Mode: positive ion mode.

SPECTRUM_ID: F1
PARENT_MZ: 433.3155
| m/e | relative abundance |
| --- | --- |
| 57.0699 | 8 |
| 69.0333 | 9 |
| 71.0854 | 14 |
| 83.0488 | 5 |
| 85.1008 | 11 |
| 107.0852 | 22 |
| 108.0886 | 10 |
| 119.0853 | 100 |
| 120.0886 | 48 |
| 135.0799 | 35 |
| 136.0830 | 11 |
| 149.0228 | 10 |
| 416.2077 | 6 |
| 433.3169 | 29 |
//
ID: By mass alone: 135.0799 C9H11O+, 119.0853 C9H11+, 107.0852 C8H11+, 85.1008 C6H13+, 83.0488 C5H7O+, 71.0854 C5H11+, 69.0333 C4H5O+, 57.0699 C4H9+. tR 6.9 min.

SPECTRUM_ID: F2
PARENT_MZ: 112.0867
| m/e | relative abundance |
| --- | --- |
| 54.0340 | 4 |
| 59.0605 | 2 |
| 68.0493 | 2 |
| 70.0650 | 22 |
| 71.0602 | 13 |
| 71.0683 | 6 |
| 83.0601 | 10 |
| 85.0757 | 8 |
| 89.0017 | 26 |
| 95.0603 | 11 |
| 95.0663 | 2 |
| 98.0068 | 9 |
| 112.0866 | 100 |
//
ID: Composition C5H10N3+; not identified further. Class: Azoles. (p = 1.00). tR 7.3 min.
Peak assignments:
m/z 54.0340 C3H4N+ loss of C2H6N2
m/z 59.0605 C2H7N2+ loss of C3H3N
m/z 68.0493 C4H6N+ loss of CH4N2
m/z 70.0650 C4H8N+ loss of CH2N2
m/z 71.0602 C3H7N2+ loss of C2H3N
m/z 83.0601 C4H7N2+ loss of CH3N
m/z 85.0757 C4H9N2+ loss of HCN
m/z 95.0603 C5H7N2+ loss of NH3
m/z 112.0866 C5H10N3+ (precursor)

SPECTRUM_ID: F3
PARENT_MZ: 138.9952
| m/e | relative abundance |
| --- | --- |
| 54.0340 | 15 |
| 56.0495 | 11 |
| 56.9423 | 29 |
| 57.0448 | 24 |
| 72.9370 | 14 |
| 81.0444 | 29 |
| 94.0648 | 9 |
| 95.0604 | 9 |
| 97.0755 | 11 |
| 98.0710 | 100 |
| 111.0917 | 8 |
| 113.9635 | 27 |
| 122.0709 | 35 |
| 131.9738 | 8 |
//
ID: Unknown. tR 7.4 min.

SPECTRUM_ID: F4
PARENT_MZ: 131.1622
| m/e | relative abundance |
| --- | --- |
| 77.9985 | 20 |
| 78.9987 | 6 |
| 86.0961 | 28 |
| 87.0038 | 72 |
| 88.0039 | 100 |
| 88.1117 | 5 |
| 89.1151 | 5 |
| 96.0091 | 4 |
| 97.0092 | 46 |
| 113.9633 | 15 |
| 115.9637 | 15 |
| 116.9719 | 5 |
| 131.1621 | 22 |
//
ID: Composition C8H20N+; not identified further. The selected precursor is its M+1 isotope peak. tR 7.4 min.

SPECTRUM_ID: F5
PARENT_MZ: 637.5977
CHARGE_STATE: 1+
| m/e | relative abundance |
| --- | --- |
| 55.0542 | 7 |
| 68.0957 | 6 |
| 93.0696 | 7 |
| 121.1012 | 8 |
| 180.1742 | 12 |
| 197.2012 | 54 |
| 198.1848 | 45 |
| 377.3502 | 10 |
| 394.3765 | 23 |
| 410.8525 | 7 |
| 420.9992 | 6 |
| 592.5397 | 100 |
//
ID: Precursor loses C2H7N to 592.5397. By mass alone: 121.1012 C9H13+, 93.0696 C7H9+, 55.0542 C4H7+. tR 7.8 min.

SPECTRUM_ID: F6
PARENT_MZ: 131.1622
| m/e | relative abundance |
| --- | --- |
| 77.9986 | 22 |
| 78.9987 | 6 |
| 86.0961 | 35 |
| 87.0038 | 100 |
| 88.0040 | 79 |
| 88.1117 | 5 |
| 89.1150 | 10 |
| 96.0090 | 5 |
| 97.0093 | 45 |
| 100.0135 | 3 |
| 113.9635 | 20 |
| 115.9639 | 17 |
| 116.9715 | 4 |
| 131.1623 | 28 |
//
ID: Composition C8H20N+; not identified further. The selected precursor is its M+1 isotope peak. tR 7.9 min.

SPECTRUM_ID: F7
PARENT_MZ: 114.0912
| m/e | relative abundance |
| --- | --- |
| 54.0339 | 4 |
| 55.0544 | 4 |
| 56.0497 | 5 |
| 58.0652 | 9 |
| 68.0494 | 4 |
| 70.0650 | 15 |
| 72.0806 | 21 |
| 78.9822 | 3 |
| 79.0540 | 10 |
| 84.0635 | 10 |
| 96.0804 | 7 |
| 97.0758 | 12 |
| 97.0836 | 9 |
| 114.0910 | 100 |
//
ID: Tentatively Caprolactam, OC1=NCCCCC1 (C6H11NO, [M+H]+). (p = 0.59). tR 8.2 min.
Peak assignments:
m/z 54.0339 C3H4N+ loss of C3H8O
m/z 55.0544 C4H7+ loss of C2H5NO
m/z 56.0497 C3H6N+ loss of C3H6O
m/z 58.0652 C3H8N+ loss of C3H4O
m/z 68.0494 C4H6N+ loss of C2H6O
m/z 70.0650 C4H8N+ loss of C2H4O
m/z 72.0806 C4H10N+ loss of C2H2O
m/z 79.0540 C6H7+ loss of H2O + NH3
m/z 96.0804 C6H10N+ loss of H2O
m/z 114.0910 C6H12NO+ (precursor)
Possible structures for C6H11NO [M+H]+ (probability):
Caprolactam, OC1=NCCCCC1 0.59
none of these 0.41

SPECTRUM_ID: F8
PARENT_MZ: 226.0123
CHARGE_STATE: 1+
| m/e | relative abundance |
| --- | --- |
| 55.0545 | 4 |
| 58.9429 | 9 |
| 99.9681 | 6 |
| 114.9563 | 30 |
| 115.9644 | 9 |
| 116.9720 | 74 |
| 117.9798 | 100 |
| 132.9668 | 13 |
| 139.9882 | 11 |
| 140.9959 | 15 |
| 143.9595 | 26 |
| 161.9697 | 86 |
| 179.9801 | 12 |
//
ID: Reads as inorganic or metal-containing ion. (p = 0.80). tR 8.8 min.

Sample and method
Instrument: Q Exactive
Sample metadata: run type: blank
Title: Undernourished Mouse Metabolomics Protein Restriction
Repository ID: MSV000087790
